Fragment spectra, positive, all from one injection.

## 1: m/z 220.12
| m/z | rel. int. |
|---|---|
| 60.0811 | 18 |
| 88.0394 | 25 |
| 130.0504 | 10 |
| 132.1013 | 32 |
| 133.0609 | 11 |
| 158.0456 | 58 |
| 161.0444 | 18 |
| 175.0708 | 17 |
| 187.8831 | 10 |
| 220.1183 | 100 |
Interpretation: Low-mass fragments fit 88.0394 C3H6NO2+, 60.0811 C3H10N+. No confident formula. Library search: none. Retention 10.3 min.

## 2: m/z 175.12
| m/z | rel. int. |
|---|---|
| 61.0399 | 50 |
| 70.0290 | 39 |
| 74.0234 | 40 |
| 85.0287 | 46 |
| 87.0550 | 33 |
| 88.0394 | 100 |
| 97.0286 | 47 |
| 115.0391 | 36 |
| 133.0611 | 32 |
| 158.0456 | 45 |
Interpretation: Low-mass fragments fit 88.0394 C3H6NO2+, 87.0550 C3H7N2O+, 74.0234 C2H4NO2+, 70.0290 C3H4NO+. No confident formula. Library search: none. Retention 10.3 min.

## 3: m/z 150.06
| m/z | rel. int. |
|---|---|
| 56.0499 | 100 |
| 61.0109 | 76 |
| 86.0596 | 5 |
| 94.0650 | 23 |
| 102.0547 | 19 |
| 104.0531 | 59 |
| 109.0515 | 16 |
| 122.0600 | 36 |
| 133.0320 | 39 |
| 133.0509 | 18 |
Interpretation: Low-mass fragments fit 102.0547 C4H8NO2+, 56.0499 C3H6N+. No confident formula. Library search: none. Retention 10.3 min.

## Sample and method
Organism or sample type: Homo sapiens
Instrument: Q Exactive
Sample: clinical group: resistant hypertension patients; method: pHILIC, Q Exactive, positive mode MS/MS; extract: chloroform/methanol/water (1:3:1); material: urine; smoking: NonSmoker
Project: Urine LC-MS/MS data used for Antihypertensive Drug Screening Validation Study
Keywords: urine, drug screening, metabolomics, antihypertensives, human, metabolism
